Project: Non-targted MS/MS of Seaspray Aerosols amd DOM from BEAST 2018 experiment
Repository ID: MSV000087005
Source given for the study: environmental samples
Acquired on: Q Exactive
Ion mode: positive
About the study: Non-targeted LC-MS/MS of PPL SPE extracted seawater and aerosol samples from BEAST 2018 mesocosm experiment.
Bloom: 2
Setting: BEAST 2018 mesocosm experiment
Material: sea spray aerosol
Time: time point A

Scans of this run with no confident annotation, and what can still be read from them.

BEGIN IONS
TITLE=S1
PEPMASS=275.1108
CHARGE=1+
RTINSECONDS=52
159.0643 999 C7H11O4+
117.0538 135 C5H9O3+
210.9504 125
275.1093 59 precursor
257.0600 58
228.9594 46
80.9474 44
84.9595 40
187.1320 29
99.0433 26
END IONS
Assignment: Best ion formula, uncertain: C12H19O7+.
Candidates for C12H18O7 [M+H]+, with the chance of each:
- 2,3-diacetyloxypropyl 4-oxopentanoate, CC(=O)CCC(=O)OCC(COC(C)=O)OC(C)=O: 0.15
- CC(=O)CCC(=O)OC(COC(C)=O)COC(C)=O (in silico): 0.07
- other: 0.78

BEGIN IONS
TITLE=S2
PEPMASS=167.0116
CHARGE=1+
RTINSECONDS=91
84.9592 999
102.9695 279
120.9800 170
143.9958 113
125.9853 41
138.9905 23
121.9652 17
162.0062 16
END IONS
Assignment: Reads as inorganic or metal-containing ion.

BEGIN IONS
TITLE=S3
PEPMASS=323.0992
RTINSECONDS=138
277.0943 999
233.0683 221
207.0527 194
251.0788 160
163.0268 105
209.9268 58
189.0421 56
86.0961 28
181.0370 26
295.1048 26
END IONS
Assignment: Reads as metal adduct ion.

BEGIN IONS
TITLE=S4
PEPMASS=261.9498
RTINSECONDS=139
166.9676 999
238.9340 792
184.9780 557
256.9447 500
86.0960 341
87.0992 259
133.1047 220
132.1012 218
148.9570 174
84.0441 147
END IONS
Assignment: Reads as inorganic or metal-containing ion.

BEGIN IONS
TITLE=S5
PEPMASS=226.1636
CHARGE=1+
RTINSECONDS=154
103.0747 999 C5H11O2+ from *CCOCCOC
209.1370 623 C9H21O5+ (NH3 lost)
89.0591 461 C4H9O2+
133.0850 294 C6H13O3+ (C3H11NO2 lost)
147.1006 127 C7H15O3+ from *CCOCCOCCOC
161.9686 63
177.1109 43 C8H17O4+ (CH7NO lost)
162.0061 41
117.9791 41
121.0849 38
END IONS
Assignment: [M+NH4]+ of C9H20O5, probably COCCOCCOCCOCCO. Likely class: Organooxygen compounds.
Candidates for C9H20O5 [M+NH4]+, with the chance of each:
- COCCOCCOCCOCCO: 0.80
- other: 0.20

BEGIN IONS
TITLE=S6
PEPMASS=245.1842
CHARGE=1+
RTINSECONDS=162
86.0960 999 C5H12N+
132.1011 28
113.0589 26
199.1796 12
95.0484 11
END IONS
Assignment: Tentatively Leucylleucine, CC(C)CC(N)C(=O)NC(CC(C)C)C(=O)O or a related isomer (C12H24N2O3, [M+H]+). Likely class: Carboxylic acids and derivatives.
Candidates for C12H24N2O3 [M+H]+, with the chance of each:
- Leucylleucine, CC(C)CC(N)C(=O)NC(CC(C)C)C(=O)O: 0.53
- H-Leu-Ile-OH, CCC(C)C(NC(=O)C(N)CC(C)C)C(=O)O: 0.07
- H-Ile-Leu-OH, CCC(C)C(N)C(=O)NC(CC(C)C)C(=O)O: 0.04
- other: 0.36

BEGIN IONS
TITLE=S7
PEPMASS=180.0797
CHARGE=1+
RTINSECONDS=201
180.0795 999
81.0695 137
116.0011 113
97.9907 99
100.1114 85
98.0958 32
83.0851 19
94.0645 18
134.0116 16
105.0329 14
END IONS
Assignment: Best ion formula, uncertain: C13H10N+.

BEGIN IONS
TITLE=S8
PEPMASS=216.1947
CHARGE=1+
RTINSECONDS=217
216.1945 999 precursor
142.1582 369 C9H20N+ (C3H6O2 lost)
188.1633 248 C10H22NO2+ (C2H4 lost)
100.1114 154 C6H14N+
86.0960 83 C5H12N+
160.1322 47 C8H18NO2+ (C4H8 lost)
132.1010 33 C6H14NO2+ (C6H12 lost)
181.0848 32
134.0722 24
199.0952 14
END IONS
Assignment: Likely formula C12H25NO2 ([M+H]+, ion C12H26NO2+). Likely class: Carboxylic acids and derivatives.
Candidates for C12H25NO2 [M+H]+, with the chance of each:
- ethyl 2-(dibutylamino)acetate, CCCCN(CCCC)CC(=O)OCC: 0.18
- other: 0.82

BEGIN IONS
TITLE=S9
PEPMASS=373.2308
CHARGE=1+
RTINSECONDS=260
210.1475 999 C12H20NO2+
337.2101 350 C18H29N2O4+ (2 H2O lost)
182.1528 304 C11H20NO+
355.2204 261 C18H31N2O5+ (H2O lost)
228.1581 243 C12H22NO3+ from *CCCCCCNC(=O)CCCCC(=O)O
100.1114 153 C6H14N+
128.0697 128 C6H10NO2+
373.2295 92 precursor
111.0433 77 C6H7O2+
140.0696 64 C7H10NO2+
END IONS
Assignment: [M+H]+ of C18H32N2O6, probably O=C(O)CCCCC(=O)NCCCCCCNC(=O)CCCCC(=O)O.
Candidates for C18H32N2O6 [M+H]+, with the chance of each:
- O=C(O)CCCCC(=O)NCCCCCCNC(=O)CCCCC(=O)O: 0.75
- other: 0.25

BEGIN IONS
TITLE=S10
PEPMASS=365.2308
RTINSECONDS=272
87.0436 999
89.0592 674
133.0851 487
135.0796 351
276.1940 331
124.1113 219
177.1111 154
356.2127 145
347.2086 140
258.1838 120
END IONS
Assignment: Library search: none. No formula scored well. Fragments with one fitting formula: 135.0796 C9H11O+, 133.0851 C6H13O3+, 124.1113 C8H14N+, 89.0592 C4H9O2+, 87.0436 C4H7O2+.

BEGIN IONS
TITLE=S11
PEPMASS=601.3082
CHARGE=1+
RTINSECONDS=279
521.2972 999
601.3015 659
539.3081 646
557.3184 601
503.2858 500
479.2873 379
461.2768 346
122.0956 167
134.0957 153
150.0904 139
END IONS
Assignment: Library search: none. Candidate ion formulas, none certain: C32H45N2O9+ 0.47. Neutral losses: CO2 to 557.3184. Fragments with one fitting formula: 150.0904 C9H12NO+, 134.0957 C9H12N+, 122.0956 C8H12N+.

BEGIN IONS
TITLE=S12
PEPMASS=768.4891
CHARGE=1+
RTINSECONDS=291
89.0591 999 C4H9O2+
133.0850 682 C6H13O3+
87.0435 299 C4H7O2+
177.1111 229 C8H17O4+
768.4783 105
131.0695 87 C6H11O3+
723.4323 67 C32H67O17+ (C2H7N lost)
91.8654 49
175.0957 46 C8H15O4+
714.0721 34
END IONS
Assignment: Likely formula C34H70O17 ([M+NH4]+, ion C34H74NO17+). Likely class: Organooxygen compounds.
Candidates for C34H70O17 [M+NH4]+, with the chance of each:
- CCC(CO)(COCCOCCOCCOCCOCCOCCOCCO)COCCOCCOCCOCCOCCOCCOCCO (in silico): 0.07
- CCC(COCCOCCOCCOCCO)(COCCOCCOCCOCCOCCO)COCCOCCOCCOCCOCCO (in silico): 0.04
- other: 0.89

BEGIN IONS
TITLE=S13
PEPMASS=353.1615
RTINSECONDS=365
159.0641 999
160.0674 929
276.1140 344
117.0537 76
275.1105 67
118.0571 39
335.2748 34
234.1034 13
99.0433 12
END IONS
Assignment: Composition C14H26NO9+; not identified further. The selected precursor is its M+1 isotope peak.

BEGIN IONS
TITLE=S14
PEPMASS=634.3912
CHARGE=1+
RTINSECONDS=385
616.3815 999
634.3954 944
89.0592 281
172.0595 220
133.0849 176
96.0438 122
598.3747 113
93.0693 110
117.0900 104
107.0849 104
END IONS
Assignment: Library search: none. No formula scored well. Neutral losses: H2O to 616.3815. Fragments with one fitting formula: 172.0595 C7H10NO4+, 133.0849 C6H13O3+, 117.0900 C6H13O2+, 107.0849 C8H11+, 96.0438 C5H6NO+, 93.0693 C7H9+, 89.0592 C4H9O2+.

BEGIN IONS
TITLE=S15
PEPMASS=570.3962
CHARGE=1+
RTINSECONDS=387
552.3893 999
534.3757 464 C31H52NO6+ (2 H2O lost)
570.3940 375 precursor
156.1011 152 C8H14NO2+
186.1114 134 C9H16NO3+
516.3674 130
112.0750 127 C6H10NO+
95.0849 120 C7H11+
264.1942 115 C16H26NO2+
282.2046 105 C16H28NO3+
END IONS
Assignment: Likely formula C31H55NO8 ([M+H]+, ion C31H56NO8+).
